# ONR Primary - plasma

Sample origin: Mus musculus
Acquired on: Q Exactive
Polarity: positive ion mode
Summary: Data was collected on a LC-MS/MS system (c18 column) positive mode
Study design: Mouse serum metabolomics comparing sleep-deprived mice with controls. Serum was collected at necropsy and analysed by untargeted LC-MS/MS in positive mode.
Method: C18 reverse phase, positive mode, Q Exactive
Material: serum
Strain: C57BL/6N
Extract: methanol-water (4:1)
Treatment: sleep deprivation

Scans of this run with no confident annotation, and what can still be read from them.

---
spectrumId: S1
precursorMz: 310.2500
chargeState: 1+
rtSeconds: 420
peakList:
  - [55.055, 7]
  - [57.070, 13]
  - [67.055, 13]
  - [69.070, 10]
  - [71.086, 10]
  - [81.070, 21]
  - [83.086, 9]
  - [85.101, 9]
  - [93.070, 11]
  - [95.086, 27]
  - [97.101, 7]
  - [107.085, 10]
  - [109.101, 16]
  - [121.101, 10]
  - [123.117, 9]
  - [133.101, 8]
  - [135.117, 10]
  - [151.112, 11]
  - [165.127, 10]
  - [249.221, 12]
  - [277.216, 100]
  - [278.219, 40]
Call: Small ions: 165.127 C11H17O+, 151.112 C10H15O+, 135.117 C10H15+, 133.101 C10H13+, 123.117 C9H15+, 121.101 C9H13+, 109.101 C8H13+, 107.085 C8H11+, 97.101 C7H13+, 95.086 C7H11+, 93.070 C7H9+, 85.101 C6H13+, 83.086 C6H11+, 81.070 C6H9+, 71.086 C5H11+, 69.070 C5H9+, 67.055 C5H7+, 57.070 C4H9+, 55.055 C4H7+.

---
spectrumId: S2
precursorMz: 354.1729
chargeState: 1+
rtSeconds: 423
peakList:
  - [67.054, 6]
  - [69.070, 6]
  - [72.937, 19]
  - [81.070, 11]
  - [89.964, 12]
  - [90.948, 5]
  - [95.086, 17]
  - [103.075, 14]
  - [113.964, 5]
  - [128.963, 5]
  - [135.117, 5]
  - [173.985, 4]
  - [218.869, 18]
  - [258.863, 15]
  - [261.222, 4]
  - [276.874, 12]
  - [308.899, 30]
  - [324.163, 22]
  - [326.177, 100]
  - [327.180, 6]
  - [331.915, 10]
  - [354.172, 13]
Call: Tentative composition C18H28NO4S+. The call may need more than this one scan.
Peaks:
- 67.054: C5H7+
- 69.070: C5H9+
- 81.070: C6H9+
- 89.964: CNO2S+
- 95.086: C7H11+
- 103.075: C5H11O2+
- 113.964: C3NO2S+
- 135.117: C10H15+
- 324.163: C17H26NO3S+
- 326.177: C17H28NO3S+
- 354.172: C18H28NO4S+ (precursor)

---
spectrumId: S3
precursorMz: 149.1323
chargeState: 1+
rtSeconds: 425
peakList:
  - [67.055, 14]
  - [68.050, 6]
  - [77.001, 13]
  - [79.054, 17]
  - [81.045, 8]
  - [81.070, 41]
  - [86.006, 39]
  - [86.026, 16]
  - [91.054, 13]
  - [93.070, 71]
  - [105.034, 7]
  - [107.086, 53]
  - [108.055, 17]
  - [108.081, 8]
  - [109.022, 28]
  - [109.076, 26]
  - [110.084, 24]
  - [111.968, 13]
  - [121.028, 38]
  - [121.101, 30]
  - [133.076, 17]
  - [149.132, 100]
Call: The ion is C11H17+.

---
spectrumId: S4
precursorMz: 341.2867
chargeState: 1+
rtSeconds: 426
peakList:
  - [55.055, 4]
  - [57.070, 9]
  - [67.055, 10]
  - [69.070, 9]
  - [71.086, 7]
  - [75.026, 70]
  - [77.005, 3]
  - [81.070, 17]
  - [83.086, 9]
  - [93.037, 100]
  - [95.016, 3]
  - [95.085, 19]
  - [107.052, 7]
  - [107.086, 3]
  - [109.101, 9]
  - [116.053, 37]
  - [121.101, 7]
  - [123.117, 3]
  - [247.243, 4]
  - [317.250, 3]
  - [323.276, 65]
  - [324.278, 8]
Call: Precursor loses H2O to 323.276. Small ions: 121.101 C9H13+, 109.101 C8H13+, 95.085 C7H11+, 83.086 C6H11+, 81.070 C6H9+, 71.086 C5H11+, 69.070 C5H9+, 67.055 C5H7+, 57.070 C4H9+. Candidate ion formulas, none certain: C21H41OS+, score 0.38.

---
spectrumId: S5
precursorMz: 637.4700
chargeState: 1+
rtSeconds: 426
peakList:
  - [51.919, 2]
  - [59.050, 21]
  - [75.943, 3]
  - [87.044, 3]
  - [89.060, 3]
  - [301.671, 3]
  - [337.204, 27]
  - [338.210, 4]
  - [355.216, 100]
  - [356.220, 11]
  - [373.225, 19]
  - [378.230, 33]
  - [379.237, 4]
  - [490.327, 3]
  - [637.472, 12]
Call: Small ions: 59.050 C3H7O+. Candidate ion formulas, none certain: C36H66N2O5P+, score 0.18.

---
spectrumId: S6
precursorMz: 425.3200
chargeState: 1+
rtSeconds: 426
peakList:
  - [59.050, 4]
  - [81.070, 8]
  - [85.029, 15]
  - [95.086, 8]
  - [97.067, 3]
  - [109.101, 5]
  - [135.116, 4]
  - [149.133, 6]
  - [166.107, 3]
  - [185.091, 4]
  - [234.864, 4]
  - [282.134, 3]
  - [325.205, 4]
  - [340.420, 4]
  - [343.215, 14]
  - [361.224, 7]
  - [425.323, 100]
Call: Small ions: 149.133 C11H17+, 109.101 C8H13+, 95.086 C7H11+, 85.029 C4H5O2+, 81.070 C6H9+, 59.050 C3H7O+.

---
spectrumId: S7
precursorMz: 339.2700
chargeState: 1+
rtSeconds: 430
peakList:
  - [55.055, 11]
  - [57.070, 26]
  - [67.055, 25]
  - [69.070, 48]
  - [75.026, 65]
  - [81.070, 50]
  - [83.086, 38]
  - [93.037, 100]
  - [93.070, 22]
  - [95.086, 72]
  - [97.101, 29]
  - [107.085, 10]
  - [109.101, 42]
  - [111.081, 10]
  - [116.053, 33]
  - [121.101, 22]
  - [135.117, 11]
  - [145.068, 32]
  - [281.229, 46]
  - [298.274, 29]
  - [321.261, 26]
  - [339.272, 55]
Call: Candidate ion formulas, none certain: C21H39OS+, score 0.76. Under C21H39OS+: main product ions: 321.261 C21H37S+, 281.229 C18H33S+, 145.068 C7H13OS+, 135.117 C10H15+, 121.101 C9H13+, 111.081 C7H11O+, 109.101 C8H13+, 107.085 C8H11+, 97.101 C7H13+, 95.086 C7H11+, 93.070 C7H9+, 93.037 C3H9OS+, 83.086 C6H11+, 81.070 C6H9+, 75.026 C3H7S+, 69.070 C5H9+, 67.055 C5H7+, 57.070 C4H9+, 55.055 C4H7+.

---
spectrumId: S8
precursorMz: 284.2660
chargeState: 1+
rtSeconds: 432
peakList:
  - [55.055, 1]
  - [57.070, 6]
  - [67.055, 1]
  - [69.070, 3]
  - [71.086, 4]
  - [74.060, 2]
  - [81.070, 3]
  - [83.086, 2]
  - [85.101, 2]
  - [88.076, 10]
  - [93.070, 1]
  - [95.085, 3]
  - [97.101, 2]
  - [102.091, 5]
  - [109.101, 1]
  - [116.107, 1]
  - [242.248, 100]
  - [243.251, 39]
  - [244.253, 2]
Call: Small ions: 57.070 C4H9+.

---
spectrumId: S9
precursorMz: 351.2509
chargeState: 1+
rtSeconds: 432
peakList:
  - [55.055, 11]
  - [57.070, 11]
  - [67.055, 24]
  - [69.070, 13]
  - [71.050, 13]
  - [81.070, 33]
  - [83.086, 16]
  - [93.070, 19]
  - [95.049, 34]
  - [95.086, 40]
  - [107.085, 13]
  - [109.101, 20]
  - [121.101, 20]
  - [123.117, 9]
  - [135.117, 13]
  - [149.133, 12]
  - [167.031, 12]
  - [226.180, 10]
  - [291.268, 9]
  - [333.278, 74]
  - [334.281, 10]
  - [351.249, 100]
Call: Tentative composition C19H36NaO4+. This ion alone may not settle the call.
Peaks:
- 55.055: C4H7+
- 57.070: C4H9+
- 67.055: C5H7+
- 69.070: C5H9+
- 71.050: C4H7O+
- 81.070: C6H9+
- 83.086: C6H11+
- 93.070: C7H9+
- 95.049: C6H7O+
- 95.086: C7H11+
- 107.085: C8H11+
- 109.101: C8H13+
- 121.101: C9H13+
- 123.117: C9H15+
- 135.117: C10H15+
- 149.133: C11H17+
- 167.031: C6H8NaO4+
- 351.249: C19H36NaO4+ (precursor)

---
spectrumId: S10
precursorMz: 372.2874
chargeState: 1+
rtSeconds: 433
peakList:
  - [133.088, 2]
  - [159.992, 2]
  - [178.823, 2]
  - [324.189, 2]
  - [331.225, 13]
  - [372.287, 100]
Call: Tentative composition C22H39NNaO2+. This ion alone may not settle the call.

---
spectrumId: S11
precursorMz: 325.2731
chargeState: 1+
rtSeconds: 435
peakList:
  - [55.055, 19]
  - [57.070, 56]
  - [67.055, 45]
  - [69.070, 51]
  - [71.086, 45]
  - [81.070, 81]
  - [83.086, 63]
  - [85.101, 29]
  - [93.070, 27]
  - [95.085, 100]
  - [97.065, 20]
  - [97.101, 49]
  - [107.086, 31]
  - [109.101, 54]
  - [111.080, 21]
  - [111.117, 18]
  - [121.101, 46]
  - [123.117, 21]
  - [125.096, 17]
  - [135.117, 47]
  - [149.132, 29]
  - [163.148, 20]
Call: Ion C20H37O3+, likely [M+H-H2O]+ of C20H38O4; structure open. Likely class: Glycerolipids.
Peaks:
- 55.055: C4H7+
- 57.070: C4H9+
- 67.055: C5H7+
- 69.070: C5H9+
- 71.086: C5H11+
- 81.070: C6H9+
- 83.086: C6H11+
- 85.101: C6H13+
- 93.070: C7H9+
- 95.085: C7H11+
- 97.065: C6H9O+
- 97.101: C7H13+
- 107.086: C8H11+
- 109.101: C8H13+
- 111.080: C7H11O+
- 111.117: C8H15+
- 121.101: C9H13+
- 123.117: C9H15+
- 125.096: C8H13O+
- 135.117: C10H15+
- 149.132: C11H17+
- 163.148: C12H19+

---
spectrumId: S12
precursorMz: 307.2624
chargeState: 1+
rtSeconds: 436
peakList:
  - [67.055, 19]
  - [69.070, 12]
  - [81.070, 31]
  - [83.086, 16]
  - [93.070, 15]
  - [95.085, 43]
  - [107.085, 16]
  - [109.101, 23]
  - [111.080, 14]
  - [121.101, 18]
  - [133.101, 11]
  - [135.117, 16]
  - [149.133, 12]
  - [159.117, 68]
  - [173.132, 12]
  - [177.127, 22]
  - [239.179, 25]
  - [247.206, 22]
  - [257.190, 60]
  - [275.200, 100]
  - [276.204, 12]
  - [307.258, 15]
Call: The ion is C20H35O2+.
Peaks:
- 67.055: C5H7+
- 69.070: C5H9+
- 81.070: C6H9+
- 83.086: C6H11+
- 93.070: C7H9+
- 95.085: C7H11+
- 107.085: C8H11+
- 109.101: C8H13+
- 111.080: C7H11O+
- 121.101: C9H13+
- 133.101: C10H13+
- 135.117: C10H15+
- 149.133: C11H17+
- 159.117: C12H15+
- 177.127: C12H17O+
- 247.206: C17H27O+

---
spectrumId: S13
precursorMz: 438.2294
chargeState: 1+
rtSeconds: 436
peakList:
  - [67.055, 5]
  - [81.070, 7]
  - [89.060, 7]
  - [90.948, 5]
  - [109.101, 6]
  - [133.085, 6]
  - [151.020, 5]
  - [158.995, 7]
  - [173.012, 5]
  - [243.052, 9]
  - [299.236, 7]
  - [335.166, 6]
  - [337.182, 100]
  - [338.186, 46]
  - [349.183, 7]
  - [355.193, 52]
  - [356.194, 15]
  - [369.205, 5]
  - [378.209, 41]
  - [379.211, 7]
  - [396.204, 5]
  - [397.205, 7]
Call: Precursor loses C2H4O2 to 378.209. Small ions: 109.101 C8H13+, 89.060 C4H9O2+, 81.070 C6H9+, 67.055 C5H7+.

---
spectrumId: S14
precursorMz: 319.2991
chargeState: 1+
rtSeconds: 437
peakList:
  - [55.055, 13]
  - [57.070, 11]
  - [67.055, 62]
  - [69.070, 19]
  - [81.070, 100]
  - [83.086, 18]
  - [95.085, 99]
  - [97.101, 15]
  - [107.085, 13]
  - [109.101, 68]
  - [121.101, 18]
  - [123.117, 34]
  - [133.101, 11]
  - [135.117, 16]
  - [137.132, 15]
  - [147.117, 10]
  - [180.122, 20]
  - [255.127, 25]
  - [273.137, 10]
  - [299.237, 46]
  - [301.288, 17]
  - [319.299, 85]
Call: Ion C22H39O+, likely [M+H-H2O]+ of C22H40O2; structure open. Likely class: Fatty Acyls.
Peaks:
- 55.055: C4H7+
- 57.070: C4H9+
- 67.055: C5H7+
- 69.070: C5H9+
- 81.070: C6H9+
- 83.086: C6H11+
- 95.085: C7H11+
- 97.101: C7H13+
- 107.085: C8H11+
- 109.101: C8H13+
- 121.101: C9H13+
- 123.117: C9H15+
- 133.101: C10H13+
- 135.117: C10H15+
- 137.132: C10H17+
- 147.117: C11H15+
- 301.288: C22H37+
- 319.299: C22H39O+ (precursor)

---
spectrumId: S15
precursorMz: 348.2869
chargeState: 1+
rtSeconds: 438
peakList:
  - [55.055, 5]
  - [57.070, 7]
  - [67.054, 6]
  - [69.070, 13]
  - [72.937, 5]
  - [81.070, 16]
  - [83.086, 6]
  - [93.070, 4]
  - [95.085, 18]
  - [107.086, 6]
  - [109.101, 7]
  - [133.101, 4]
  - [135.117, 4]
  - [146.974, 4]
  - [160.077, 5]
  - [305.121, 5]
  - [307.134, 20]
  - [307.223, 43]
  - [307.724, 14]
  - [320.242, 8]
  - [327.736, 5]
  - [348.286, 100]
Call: The ion is C20H39NNaO2+. This ion alone may not settle the call.

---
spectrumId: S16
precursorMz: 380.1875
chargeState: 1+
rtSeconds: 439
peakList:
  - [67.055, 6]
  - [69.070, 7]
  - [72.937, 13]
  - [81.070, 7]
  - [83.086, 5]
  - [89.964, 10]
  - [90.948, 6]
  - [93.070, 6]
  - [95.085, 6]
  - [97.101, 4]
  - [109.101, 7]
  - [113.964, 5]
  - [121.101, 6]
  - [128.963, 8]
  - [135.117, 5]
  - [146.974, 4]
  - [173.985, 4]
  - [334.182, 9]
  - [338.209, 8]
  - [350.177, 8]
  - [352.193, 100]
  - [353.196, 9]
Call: Precursor loses CO to 352.193. Small ions: 121.101 C9H13+, 109.101 C8H13+, 95.085 C7H11+, 93.070 C7H9+, 81.070 C6H9+, 69.070 C5H9+, 67.055 C5H7+.

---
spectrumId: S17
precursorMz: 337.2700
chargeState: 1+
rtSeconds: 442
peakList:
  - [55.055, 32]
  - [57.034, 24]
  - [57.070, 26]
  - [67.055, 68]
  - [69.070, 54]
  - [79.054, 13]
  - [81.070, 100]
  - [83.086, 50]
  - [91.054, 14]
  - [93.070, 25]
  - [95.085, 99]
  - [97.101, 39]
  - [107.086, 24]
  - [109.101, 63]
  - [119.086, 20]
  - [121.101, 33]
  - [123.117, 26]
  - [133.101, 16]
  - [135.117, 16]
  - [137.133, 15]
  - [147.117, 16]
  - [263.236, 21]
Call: Small ions: 137.133 C10H17+, 135.117 C10H15+, 133.101 C10H13+, 123.117 C9H15+, 121.101 C9H13+, 119.086 C9H11+, 109.101 C8H13+, 107.086 C8H11+, 97.101 C7H13+, 95.085 C7H11+, 93.070 C7H9+, 91.054 C7H7+, 83.086 C6H11+, 81.070 C6H9+, 79.054 C6H7+, 69.070 C5H9+, 67.055 C5H7+, 57.070 C4H9+, 57.034 C3H5O+, 55.055 C4H7+.

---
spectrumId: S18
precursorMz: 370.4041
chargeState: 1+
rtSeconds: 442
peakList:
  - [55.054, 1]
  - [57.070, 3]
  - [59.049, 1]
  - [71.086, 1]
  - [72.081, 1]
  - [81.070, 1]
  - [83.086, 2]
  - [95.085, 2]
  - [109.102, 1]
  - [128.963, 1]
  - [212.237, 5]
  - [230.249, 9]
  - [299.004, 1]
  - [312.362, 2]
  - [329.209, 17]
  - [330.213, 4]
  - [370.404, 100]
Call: Small ions: 109.102 C8H13+, 95.085 C7H11+, 83.086 C6H11+, 81.070 C6H9+, 72.081 C4H10N+, 71.086 C5H11+, 59.049 C3H7O+, 57.070 C4H9+, 55.054 C4H7+.

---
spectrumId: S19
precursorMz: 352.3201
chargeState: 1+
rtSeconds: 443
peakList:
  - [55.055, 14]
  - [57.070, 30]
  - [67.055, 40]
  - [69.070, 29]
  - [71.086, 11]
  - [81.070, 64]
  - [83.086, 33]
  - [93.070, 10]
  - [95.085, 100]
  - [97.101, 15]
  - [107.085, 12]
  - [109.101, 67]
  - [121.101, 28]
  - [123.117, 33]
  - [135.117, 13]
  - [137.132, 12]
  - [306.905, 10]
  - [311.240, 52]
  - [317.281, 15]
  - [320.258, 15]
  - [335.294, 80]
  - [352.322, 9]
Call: Ion C22H42NO2+, likely [M+NH4]+ of C22H38O2; structure open. Likely class: Fatty Acyls.
Peaks:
- 55.055: C4H7+
- 57.070: C4H9+
- 67.055: C5H7+
- 69.070: C5H9+
- 71.086: C5H11+
- 81.070: C6H9+
- 83.086: C6H11+
- 93.070: C7H9+
- 95.085: C7H11+
- 97.101: C7H13+
- 107.085: C8H11+
- 109.101: C8H13+
- 121.101: C9H13+
- 123.117: C9H15+
- 135.117: C10H15+
- 137.132: C10H17+
- 335.294: C22H39O2+
- 352.322: C22H42NO2+ (precursor)

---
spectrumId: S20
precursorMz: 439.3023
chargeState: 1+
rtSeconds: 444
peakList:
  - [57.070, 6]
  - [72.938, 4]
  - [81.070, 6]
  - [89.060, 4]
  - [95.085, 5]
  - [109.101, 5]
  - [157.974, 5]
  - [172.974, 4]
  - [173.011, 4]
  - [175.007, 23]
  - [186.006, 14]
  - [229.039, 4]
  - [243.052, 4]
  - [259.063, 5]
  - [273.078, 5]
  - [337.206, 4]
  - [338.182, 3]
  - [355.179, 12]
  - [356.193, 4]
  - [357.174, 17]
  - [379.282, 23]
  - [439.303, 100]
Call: Ion C23H44NaO6+, likely [M+Na]+ of C23H44O6; structure open.

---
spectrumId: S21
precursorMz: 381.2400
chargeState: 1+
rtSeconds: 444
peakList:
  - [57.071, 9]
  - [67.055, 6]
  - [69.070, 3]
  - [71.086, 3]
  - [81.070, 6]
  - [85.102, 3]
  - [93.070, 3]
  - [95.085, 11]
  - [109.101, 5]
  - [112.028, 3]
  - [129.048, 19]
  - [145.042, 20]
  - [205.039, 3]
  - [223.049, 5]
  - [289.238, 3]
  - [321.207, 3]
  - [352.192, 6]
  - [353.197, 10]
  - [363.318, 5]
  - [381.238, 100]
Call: Tentative composition C23H34NaO3+. This ion alone may not settle the call.

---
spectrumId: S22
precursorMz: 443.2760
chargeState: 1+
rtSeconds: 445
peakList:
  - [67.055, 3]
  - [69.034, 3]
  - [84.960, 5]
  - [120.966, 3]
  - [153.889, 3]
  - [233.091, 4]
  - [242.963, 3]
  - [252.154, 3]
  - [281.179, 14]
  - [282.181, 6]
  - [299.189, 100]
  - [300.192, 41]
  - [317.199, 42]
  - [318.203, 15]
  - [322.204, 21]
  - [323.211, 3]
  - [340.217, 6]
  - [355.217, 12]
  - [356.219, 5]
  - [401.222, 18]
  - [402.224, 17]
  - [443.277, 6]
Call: Tentative composition C22H44KO6+. This ion alone may not settle the call. Much of the strong signal is not assigned to this ion.
